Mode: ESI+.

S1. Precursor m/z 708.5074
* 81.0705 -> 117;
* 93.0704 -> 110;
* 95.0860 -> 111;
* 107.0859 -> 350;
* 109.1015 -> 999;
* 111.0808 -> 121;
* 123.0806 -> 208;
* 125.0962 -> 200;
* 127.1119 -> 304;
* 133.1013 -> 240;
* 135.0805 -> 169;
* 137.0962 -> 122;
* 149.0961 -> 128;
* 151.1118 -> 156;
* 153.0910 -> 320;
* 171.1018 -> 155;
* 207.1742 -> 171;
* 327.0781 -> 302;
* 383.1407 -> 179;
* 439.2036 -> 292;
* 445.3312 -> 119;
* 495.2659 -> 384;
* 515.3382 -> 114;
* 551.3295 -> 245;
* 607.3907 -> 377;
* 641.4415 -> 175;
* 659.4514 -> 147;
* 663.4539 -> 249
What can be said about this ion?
Fragments with one fitting formula: 171.1018 C9H15O3+, 151.1118 C10H15O+, 149.0961 C10H13O+, 137.0962 C9H13O+, 135.0805 C9H11O+, 133.1013 C10H13+, 127.1119 C8H15O+, 125.0962 C8H13O+, 123.0806 C8H11O+, 111.0808 C7H11O+, 109.1015 C8H13+, 107.0859 C8H11+, 95.0860 C7H11+, 93.0704 C7H9+, 81.0705 C6H9+. Candidate ion formulas, none certain: C37H76NO7P2+, score 0.10. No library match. Elutes at 14.9 min.

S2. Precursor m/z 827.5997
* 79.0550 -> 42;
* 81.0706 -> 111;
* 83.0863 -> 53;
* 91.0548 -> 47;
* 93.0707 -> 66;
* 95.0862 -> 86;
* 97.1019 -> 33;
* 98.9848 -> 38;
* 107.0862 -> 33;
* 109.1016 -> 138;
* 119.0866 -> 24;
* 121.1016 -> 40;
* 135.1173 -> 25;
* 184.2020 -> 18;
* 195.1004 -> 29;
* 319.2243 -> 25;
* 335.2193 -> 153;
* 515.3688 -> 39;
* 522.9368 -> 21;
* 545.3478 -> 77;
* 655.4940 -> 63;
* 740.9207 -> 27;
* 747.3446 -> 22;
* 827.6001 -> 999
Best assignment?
Ion formula probably C48H84NaO9+. Elutes at 14.9 min.
Peaks: 79.0550 = C6H7+; 81.0706 = C6H9+; 83.0863 = C6H11+; 91.0548 = C7H7+; 93.0707 = C7H9+; 95.0862 = C7H11+; 97.1019 = C7H13+; 107.0862 = C8H11+; 109.1016 = C8H13+; 119.0866 = C9H11+; 121.1016 = C9H13+; 135.1173 = C10H15+; 195.1004 = C9H16NaO3+; 319.2243 = C18H32NaO3+; 335.2193 = C18H32NaO4+; 545.3478 = C32H49O7+; 655.4940 = C41H67O6+; 827.6001 = C48H84NaO9+ (precursor)

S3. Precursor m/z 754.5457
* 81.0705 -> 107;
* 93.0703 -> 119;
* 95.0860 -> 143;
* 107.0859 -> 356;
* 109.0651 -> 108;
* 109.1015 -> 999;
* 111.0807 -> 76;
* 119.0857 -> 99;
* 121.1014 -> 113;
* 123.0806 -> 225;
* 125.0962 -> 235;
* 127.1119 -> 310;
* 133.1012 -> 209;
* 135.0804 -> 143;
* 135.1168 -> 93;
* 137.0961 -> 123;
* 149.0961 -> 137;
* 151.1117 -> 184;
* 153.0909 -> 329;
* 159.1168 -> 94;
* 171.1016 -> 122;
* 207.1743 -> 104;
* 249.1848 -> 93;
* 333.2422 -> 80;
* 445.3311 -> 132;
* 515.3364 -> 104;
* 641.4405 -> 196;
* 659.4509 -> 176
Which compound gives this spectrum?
Ion formula probably C42H76NO10+. Estimated probability 0.59. Elutes at 14.6 min.
Peaks: 81.0705 = C6H9+; 93.0703 = C7H9+; 95.0860 = C7H11+; 107.0859 = C8H11+; 109.0651 = C7H9O+; 109.1015 = C8H13+; 111.0807 = C7H11O+; 119.0857 = C9H11+; 121.1014 = C9H13+; 123.0806 = C8H11O+; 125.0962 = C8H13O+; 127.1119 = C8H15O+; 133.1012 = C10H13+; 135.0804 = C9H11O+; 135.1168 = C10H15+; 137.0961 = C9H13O+; 149.0961 = C10H13O+; 151.1117 = C10H15O+; 153.0909 = C9H13O2+; 159.1168 = C12H15+; 171.1016 = C9H15O3+; 207.1743 = C14H23O+; 249.1848 = C16H25O2+; 333.2422 = C21H33O3+; 445.3311 = C28H45O4+; 641.4405 = C39H61O7+; 659.4509 = C39H63O8+ (C3H13NO2 lost)

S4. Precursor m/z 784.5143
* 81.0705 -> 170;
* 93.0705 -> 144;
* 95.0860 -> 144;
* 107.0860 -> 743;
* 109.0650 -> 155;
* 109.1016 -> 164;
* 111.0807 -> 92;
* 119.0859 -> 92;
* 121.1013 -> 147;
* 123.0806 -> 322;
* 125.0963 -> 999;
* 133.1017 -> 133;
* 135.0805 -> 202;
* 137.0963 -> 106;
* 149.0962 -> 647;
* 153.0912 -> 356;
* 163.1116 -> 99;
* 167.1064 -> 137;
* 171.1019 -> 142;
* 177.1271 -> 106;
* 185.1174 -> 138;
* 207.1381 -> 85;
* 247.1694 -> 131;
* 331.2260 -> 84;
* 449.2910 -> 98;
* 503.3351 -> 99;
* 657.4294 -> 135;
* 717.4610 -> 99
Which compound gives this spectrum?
Fragments with one fitting formula: 171.1019 C9H15O3+, 163.1116 C11H15O+, 149.0962 C10H13O+, 137.0963 C9H13O+, 135.0805 C9H11O+, 133.1017 C10H13+, 125.0963 C8H13O+, 123.0806 C8H11O+, 121.1013 C9H13+, 119.0859 C9H11+, 111.0807 C7H11O+, 109.1016 C8H13+, 109.0650 C7H9O+, 107.0860 C8H11+, 95.0860 C7H11+, 93.0705 C7H9+, 81.0705 C6H9+. No formula scored well. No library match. Elutes at 14.8 min.

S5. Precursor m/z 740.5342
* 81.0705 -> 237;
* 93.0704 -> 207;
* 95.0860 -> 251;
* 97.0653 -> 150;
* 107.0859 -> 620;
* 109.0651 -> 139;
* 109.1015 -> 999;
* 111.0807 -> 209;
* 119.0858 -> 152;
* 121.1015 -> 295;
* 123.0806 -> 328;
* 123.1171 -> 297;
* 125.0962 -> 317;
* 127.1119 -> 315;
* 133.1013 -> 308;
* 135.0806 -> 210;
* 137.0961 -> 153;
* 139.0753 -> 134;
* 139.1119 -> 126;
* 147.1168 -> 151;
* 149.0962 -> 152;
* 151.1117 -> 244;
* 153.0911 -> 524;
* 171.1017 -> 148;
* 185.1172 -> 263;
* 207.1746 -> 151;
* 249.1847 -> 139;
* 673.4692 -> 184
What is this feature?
Fragments with one fitting formula: 171.1017 C9H15O3+, 151.1117 C10H15O+, 149.0962 C10H13O+, 147.1168 C11H15+, 139.1119 C9H15O+, 137.0961 C9H13O+, 135.0806 C9H11O+, 133.1013 C10H13+, 127.1119 C8H15O+, 125.0962 C8H13O+, 123.1171 C9H15+, 123.0806 C8H11O+, 121.1015 C9H13+, 119.0858 C9H11+, 111.0807 C7H11O+, 109.1015 C8H13+, 109.0651 C7H9O+, 107.0859 C8H11+, 97.0653 C6H9O+, 95.0860 C7H11+, 93.0704 C7H9+, 81.0705 C6H9+. No formula scored well. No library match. Elutes at 14.5 min.

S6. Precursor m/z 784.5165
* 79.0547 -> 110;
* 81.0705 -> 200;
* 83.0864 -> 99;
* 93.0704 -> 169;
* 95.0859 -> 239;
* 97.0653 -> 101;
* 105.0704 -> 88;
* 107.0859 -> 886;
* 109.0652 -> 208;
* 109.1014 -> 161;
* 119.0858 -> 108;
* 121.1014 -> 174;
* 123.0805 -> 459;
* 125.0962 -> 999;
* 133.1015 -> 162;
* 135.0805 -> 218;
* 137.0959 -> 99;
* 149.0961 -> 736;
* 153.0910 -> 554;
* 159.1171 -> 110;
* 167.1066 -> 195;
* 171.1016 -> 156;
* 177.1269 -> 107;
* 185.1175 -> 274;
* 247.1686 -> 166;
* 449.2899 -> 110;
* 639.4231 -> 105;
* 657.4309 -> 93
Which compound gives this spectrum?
Fragments with one fitting formula: 171.1016 C9H15O3+, 159.1171 C12H15+, 149.0961 C10H13O+, 137.0959 C9H13O+, 135.0805 C9H11O+, 133.1015 C10H13+, 125.0962 C8H13O+, 123.0805 C8H11O+, 121.1014 C9H13+, 119.0858 C9H11+, 109.1014 C8H13+, 109.0652 C7H9O+, 107.0859 C8H11+, 105.0704 C8H9+, 97.0653 C6H9O+, 95.0859 C7H11+, 93.0704 C7H9+, 81.0705 C6H9+, 79.0547 C6H7+. No formula scored well. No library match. Elutes at 14.7 min.

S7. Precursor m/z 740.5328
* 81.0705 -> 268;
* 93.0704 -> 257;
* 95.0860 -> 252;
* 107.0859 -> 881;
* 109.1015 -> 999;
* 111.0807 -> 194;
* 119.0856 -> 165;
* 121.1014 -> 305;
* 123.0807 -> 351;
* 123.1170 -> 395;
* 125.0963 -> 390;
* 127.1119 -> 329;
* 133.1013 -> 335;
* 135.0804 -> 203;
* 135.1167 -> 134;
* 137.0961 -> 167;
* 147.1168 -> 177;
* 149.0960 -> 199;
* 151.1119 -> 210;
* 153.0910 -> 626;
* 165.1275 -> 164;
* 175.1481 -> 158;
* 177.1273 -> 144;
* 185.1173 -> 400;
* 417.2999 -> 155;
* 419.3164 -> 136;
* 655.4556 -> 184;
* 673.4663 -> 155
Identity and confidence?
Likely formula C41H70O10 ([M+NH4]+, ion C41H74NO10+). Estimated probability 0.78. Elutes at 14.6 min.
Peaks: 81.0705 = C6H9+; 93.0704 = C7H9+; 95.0860 = C7H11+; 107.0859 = C8H11+; 109.1015 = C8H13+; 111.0807 = C7H11O+; 119.0856 = C9H11+; 121.1014 = C9H13+; 123.0807 = C8H11O+; 123.1170 = C9H15+; 125.0963 = C8H13O+; 127.1119 = C8H15O+; 133.1013 = C10H13+; 135.0804 = C9H11O+; 135.1167 = C10H15+; 137.0961 = C9H13O+; 147.1168 = C11H15+; 149.0960 = C10H13O+; 151.1119 = C10H15O+; 153.0910 = C9H13O2+; 165.1275 = C11H17O+; 175.1481 = C13H19+; 177.1273 = C12H17O+; 185.1173 = C10H17O3+; 417.2999 = C26H41O4+; 419.3164 = C26H43O4+

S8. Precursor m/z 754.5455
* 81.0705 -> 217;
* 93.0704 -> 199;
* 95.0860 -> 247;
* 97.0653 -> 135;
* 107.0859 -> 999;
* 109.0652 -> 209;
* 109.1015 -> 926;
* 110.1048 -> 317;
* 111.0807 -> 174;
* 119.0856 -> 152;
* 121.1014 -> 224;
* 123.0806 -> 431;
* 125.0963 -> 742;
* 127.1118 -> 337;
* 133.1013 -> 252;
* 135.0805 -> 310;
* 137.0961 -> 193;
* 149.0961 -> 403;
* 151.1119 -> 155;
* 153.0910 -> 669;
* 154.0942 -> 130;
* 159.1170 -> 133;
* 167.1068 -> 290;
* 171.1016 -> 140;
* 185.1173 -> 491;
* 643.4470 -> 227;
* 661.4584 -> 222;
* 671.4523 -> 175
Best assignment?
Likely formula C42H72O10 ([M+NH4]+, ion C42H76NO10+). Estimated probability 0.79. Elutes at 14.7 min.
Peaks: 81.0705 = C6H9+; 93.0704 = C7H9+; 95.0860 = C7H11+; 97.0653 = C6H9O+; 107.0859 = C8H11+; 109.0652 = C7H9O+; 109.1015 = C8H13+; 111.0807 = C7H11O+; 119.0856 = C9H11+; 121.1014 = C9H13+; 123.0806 = C8H11O+; 125.0963 = C8H13O+; 127.1118 = C8H15O+; 133.1013 = C10H13+; 135.0805 = C9H11O+; 137.0961 = C9H13O+; 149.0961 = C10H13O+; 151.1119 = C10H15O+; 153.0910 = C9H13O2+; 159.1170 = C12H15+; 167.1068 = C10H15O2+; 171.1016 = C9H15O3+; 185.1173 = C10H17O3+

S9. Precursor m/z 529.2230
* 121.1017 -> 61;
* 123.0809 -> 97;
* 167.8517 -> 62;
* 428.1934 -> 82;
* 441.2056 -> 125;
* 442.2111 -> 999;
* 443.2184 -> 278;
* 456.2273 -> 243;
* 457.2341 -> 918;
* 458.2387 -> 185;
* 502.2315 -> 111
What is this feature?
Fragments with one fitting formula: 123.0809 C8H11O+, 121.1017 C9H13+. No formula scored well. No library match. Elutes at 14.8 min.

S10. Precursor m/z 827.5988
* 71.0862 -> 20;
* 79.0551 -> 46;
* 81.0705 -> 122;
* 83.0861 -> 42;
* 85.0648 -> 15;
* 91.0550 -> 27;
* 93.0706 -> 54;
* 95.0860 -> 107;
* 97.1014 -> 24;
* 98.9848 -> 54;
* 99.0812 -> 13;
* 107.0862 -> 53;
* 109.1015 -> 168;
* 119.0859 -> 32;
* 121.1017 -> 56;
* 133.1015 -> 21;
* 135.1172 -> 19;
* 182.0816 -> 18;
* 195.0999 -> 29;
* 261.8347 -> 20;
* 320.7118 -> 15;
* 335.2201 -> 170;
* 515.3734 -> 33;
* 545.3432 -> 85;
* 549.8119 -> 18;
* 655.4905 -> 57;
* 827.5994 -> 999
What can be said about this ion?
Ion formula probably C48H84NaO9+. Elutes at 14.9 min.
Peaks: 71.0862 = C5H11+; 79.0551 = C6H7+; 81.0705 = C6H9+; 83.0861 = C6H11+; 85.0648 = C5H9O+; 91.0550 = C7H7+; 93.0706 = C7H9+; 95.0860 = C7H11+; 97.1014 = C7H13+; 99.0812 = C6H11O+; 107.0862 = C8H11+; 109.1015 = C8H13+; 119.0859 = C9H11+; 121.1017 = C9H13+; 133.1015 = C10H13+; 135.1172 = C10H15+; 195.0999 = C9H16NaO3+; 335.2201 = C18H32NaO4+; 515.3734 = C32H51O5+; 655.4905 = C39H68NaO6+; 827.5994 = C48H84NaO9+ (precursor)

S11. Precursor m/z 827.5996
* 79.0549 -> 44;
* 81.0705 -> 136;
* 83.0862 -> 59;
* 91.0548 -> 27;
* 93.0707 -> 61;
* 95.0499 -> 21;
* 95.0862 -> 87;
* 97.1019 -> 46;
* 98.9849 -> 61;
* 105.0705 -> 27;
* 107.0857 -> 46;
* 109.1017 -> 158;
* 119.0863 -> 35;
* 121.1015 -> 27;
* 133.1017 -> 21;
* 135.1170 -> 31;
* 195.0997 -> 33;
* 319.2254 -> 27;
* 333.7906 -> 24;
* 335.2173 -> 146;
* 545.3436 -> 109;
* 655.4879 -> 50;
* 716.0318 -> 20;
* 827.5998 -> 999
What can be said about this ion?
Ion formula probably C48H84NaO9+. Elutes at 15.0 min.
Peaks: 79.0549 = C6H7+; 81.0705 = C6H9+; 83.0862 = C6H11+; 91.0548 = C7H7+; 93.0707 = C7H9+; 95.0499 = C6H7O+; 95.0862 = C7H11+; 97.1019 = C7H13+; 105.0705 = C8H9+; 107.0857 = C8H11+; 109.1017 = C8H13+; 119.0863 = C9H11+; 121.1015 = C9H13+; 133.1017 = C10H13+; 135.1170 = C10H15+; 195.0997 = C9H16NaO3+; 319.2254 = C18H32NaO3+; 827.5998 = C48H84NaO9+ (precursor)

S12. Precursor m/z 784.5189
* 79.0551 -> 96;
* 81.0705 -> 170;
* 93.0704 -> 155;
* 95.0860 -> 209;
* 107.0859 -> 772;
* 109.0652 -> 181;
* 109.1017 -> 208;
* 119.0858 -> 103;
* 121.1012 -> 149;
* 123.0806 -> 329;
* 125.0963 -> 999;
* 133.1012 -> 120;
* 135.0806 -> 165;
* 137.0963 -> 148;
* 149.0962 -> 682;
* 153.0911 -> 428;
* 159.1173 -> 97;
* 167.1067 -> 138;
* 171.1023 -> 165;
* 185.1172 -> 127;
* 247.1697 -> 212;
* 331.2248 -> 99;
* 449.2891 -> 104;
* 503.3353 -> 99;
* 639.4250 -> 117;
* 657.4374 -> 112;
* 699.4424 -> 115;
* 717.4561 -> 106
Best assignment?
[M+NH4]+ of C42H70O12; a weak lead is COC1CC(CC2CCC(C)C(C(C)C(=O)O)O2)OC2(OC(C)(C3CCC(C)(C4OC(C5OC(O)(COC(C)=O)C(C)CC5C)CC4C)O3)CC2C)C1C or something close to it. Estimated probability 0.52. Elutes at 14.7 min.
Possible structures for C42H70O12 [M+NH4]+ (probability): COC1CC(CC2CCC(C)C(C(C)C(=O)O)O2)OC2(OC(C)(C3CCC(C)(C4OC(C5OC(O)(COC(C)=O)C(C)CC5C)CC4C)O3)CC2C)C1C: 0.39; other: 0.61
Peaks: 79.0551 = C6H7+; 81.0705 = C6H9+; 93.0704 = C7H9+; 95.0860 = C7H11+; 107.0859 = C8H11+; 109.0652 = C7H9O+; 109.1017 = C8H13+; 119.0858 = C9H11+; 121.1012 = C9H13+; 123.0806 = C8H11O+; 125.0963 = C8H13O+; 133.1012 = C10H13+; 135.0806 = C9H11O+; 137.0963 = C9H13O+; 149.0962 = C10H13O+; 153.0911 = C9H13O2+; 159.1173 = C12H15+; 167.1067 = C10H15O2+; 171.1023 = C9H15O3+; 185.1172 = C10H17O3+; 247.1697 = C16H23O2+; 639.4250 = C39H59O7+; 657.4374 = C39H61O8+

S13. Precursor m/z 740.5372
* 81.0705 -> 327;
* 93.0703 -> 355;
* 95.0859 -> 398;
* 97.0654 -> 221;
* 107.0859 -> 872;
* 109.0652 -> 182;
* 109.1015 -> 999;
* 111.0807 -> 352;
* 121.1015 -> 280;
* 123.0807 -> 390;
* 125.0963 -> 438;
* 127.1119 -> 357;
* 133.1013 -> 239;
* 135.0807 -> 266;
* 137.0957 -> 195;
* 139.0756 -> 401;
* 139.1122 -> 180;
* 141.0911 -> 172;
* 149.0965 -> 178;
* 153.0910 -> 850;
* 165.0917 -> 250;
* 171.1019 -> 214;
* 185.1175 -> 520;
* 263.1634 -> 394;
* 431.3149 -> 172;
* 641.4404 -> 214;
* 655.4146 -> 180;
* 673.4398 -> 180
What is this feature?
Fragments with one fitting formula: 171.1019 C9H15O3+, 165.0917 C10H13O2+, 149.0965 C10H13O+, 141.0911 C8H13O2+, 139.1122 C9H15O+, 139.0756 C8H11O2+, 135.0807 C9H11O+, 133.1013 C10H13+, 127.1119 C8H15O+, 125.0963 C8H13O+, 123.0807 C8H11O+, 121.1015 C9H13+, 111.0807 C7H11O+, 109.1015 C8H13+, 109.0652 C7H9O+, 107.0859 C8H11+, 97.0654 C6H9O+, 95.0859 C7H11+, 93.0703 C7H9+, 81.0705 C6H9+. No formula scored well. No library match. Elutes at 15.0 min.

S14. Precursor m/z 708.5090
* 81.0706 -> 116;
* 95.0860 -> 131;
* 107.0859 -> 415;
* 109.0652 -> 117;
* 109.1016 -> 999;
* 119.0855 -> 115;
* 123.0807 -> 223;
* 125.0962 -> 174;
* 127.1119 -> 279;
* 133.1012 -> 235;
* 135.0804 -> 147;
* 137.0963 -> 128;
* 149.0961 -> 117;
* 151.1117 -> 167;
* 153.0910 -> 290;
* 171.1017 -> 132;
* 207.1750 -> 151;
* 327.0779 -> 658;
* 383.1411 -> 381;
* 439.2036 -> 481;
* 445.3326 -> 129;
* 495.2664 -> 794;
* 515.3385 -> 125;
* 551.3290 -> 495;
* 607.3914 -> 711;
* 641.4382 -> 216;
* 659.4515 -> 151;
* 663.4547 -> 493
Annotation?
Fragments with one fitting formula: 171.1017 C9H15O3+, 151.1117 C10H15O+, 149.0961 C10H13O+, 137.0963 C9H13O+, 135.0804 C9H11O+, 133.1012 C10H13+, 127.1119 C8H15O+, 125.0962 C8H13O+, 123.0807 C8H11O+, 119.0855 C9H11+, 109.1016 C8H13+, 109.0652 C7H9O+, 107.0859 C8H11+, 95.0860 C7H11+. Candidate ion formulas, none certain: C46H66N3O3+, score 0.14. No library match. Elutes at 14.9 min.

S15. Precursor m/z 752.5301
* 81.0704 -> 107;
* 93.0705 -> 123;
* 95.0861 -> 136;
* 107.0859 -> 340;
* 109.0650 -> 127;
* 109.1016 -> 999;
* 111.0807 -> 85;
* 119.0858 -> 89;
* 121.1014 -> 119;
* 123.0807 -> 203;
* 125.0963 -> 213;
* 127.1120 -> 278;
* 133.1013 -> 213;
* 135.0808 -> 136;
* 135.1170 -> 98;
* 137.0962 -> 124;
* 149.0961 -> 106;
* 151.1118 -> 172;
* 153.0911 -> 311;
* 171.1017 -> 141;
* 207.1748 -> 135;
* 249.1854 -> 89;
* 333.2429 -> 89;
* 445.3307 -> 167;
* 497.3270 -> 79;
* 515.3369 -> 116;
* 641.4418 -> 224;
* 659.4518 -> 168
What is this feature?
Ion formula probably C42H74NO10+. This ion alone may not settle the call. Estimated probability 0.66. Elutes at 14.7 min.
Peaks: 81.0704 = C6H9+; 93.0705 = C7H9+; 95.0861 = C7H11+; 107.0859 = C8H11+; 109.0650 = C7H9O+; 109.1016 = C8H13+; 111.0807 = C7H11O+; 119.0858 = C9H11+; 121.1014 = C9H13+; 123.0807 = C8H11O+; 125.0963 = C8H13O+; 127.1120 = C8H15O+; 133.1013 = C10H13+; 135.0808 = C9H11O+; 135.1170 = C10H15+; 137.0962 = C9H13O+; 149.0961 = C10H13O+; 151.1118 = C10H15O+; 153.0911 = C9H13O2+; 171.1017 = C9H15O3+; 207.1748 = C14H23O+; 249.1854 = C16H25O2+; 333.2429 = C21H33O3+; 641.4418 = C39H61O7+; 659.4518 = C39H63O8+ (C3H11NO2 lost)

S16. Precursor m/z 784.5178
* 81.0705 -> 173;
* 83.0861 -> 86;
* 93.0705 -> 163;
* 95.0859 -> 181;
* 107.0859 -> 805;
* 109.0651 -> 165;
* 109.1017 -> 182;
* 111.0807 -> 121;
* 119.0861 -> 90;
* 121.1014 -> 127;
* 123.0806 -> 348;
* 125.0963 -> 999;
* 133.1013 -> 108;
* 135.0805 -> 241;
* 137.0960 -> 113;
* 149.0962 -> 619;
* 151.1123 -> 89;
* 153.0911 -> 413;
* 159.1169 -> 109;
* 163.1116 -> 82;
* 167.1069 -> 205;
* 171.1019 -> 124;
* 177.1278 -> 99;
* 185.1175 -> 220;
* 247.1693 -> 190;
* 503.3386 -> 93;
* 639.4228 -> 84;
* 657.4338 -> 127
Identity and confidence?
[M+NH4]+ of C42H70O12; a weak lead is COC1CC(CC2CCC(C)C(C(C)C(=O)O)O2)OC2(OC(C)(C3CCC(C)(C4OC(C5OC(O)(COC(C)=O)C(C)CC5C)CC4C)O3)CC2C)C1C or something close to it. Estimated probability 0.52. Elutes at 14.7 min.
Possible structures for C42H70O12 [M+NH4]+ (probability): COC1CC(CC2CCC(C)C(C(C)C(=O)O)O2)OC2(OC(C)(C3CCC(C)(C4OC(C5OC(O)(COC(C)=O)C(C)CC5C)CC4C)O3)CC2C)C1C: 0.39; other: 0.61
Peaks: 81.0705 = C6H9+; 83.0861 = C6H11+; 93.0705 = C7H9+; 95.0859 = C7H11+; 107.0859 = C8H11+; 109.0651 = C7H9O+; 109.1017 = C8H13+; 111.0807 = C7H11O+; 119.0861 = C9H11+; 121.1014 = C9H13+; 123.0806 = C8H11O+; 125.0963 = C8H13O+; 133.1013 = C10H13+; 135.0805 = C9H11O+; 137.0960 = C9H13O+; 149.0962 = C10H13O+; 151.1123 = C10H15O+; 153.0911 = C9H13O2+; 159.1169 = C12H15+; 163.1116 = C11H15O+; 167.1069 = C10H15O2+; 171.1019 = C9H15O3+; 177.1278 = C12H17O+; 185.1175 = C10H17O3+; 247.1693 = C16H23O2+; 503.3386 = C30H47O6+

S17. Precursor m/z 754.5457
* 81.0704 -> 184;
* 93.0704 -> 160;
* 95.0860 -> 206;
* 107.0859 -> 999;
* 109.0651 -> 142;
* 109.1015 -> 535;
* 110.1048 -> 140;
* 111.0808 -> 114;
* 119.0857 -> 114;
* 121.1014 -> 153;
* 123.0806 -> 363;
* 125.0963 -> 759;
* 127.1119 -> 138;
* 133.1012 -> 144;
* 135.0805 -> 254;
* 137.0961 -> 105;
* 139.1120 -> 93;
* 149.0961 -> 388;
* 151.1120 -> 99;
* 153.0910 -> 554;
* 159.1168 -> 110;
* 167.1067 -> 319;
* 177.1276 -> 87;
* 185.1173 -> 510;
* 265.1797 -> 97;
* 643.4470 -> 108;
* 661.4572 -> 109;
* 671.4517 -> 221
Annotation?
Likely formula C42H72O10 ([M+NH4]+, ion C42H76NO10+). Estimated probability 0.78. Elutes at 14.7 min.
Peaks: 81.0704 = C6H9+; 93.0704 = C7H9+; 95.0860 = C7H11+; 107.0859 = C8H11+; 109.0651 = C7H9O+; 109.1015 = C8H13+; 111.0808 = C7H11O+; 119.0857 = C9H11+; 121.1014 = C9H13+; 123.0806 = C8H11O+; 125.0963 = C8H13O+; 127.1119 = C8H15O+; 133.1012 = C10H13+; 135.0805 = C9H11O+; 137.0961 = C9H13O+; 139.1120 = C9H15O+; 149.0961 = C10H13O+; 151.1120 = C10H15O+; 153.0910 = C9H13O2+; 159.1168 = C12H15+; 167.1067 = C10H15O2+; 177.1276 = C12H17O+; 185.1173 = C10H17O3+; 265.1797 = C16H25O3+

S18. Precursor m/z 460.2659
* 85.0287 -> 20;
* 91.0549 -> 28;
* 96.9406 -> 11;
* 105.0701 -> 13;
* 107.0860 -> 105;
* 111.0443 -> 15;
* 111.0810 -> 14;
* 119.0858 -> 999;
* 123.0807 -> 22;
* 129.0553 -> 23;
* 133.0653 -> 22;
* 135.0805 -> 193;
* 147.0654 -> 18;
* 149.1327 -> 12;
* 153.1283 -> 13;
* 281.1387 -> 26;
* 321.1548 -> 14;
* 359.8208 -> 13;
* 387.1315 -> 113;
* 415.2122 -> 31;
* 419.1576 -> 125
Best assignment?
Fragments with one fitting formula: 135.0805 C9H11O+, 119.0858 C9H11+, 107.0860 C8H11+. No formula scored well. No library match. Elutes at 14.8 min.

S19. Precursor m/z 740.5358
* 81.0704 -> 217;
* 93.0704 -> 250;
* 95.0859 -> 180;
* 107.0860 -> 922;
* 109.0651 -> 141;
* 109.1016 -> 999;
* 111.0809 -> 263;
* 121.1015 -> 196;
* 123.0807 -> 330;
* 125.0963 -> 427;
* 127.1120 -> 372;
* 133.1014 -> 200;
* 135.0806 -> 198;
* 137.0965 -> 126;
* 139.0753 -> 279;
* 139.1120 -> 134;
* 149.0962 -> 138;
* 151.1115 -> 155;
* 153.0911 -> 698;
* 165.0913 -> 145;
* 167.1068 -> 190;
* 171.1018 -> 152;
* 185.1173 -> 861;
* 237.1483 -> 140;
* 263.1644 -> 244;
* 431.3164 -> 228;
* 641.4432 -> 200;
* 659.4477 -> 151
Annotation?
Fragments with one fitting formula: 171.1018 C9H15O3+, 165.0913 C10H13O2+, 149.0962 C10H13O+, 139.1120 C9H15O+, 137.0965 C9H13O+, 135.0806 C9H11O+, 133.1014 C10H13+, 127.1120 C8H15O+, 125.0963 C8H13O+, 123.0807 C8H11O+, 121.1015 C9H13+, 111.0809 C7H11O+, 109.1016 C8H13+, 109.0651 C7H9O+, 107.0860 C8H11+, 95.0859 C7H11+, 93.0704 C7H9+, 81.0704 C6H9+. Candidate ion formulas, none certain: C47H70N3O4+, score 0.22. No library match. Elutes at 14.9 min.

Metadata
Organism: Streptomyces cattleya
MS platform: Q Exactive
Sample metadata: extract: methanol; genotype: wild type; medium: R5A
Project: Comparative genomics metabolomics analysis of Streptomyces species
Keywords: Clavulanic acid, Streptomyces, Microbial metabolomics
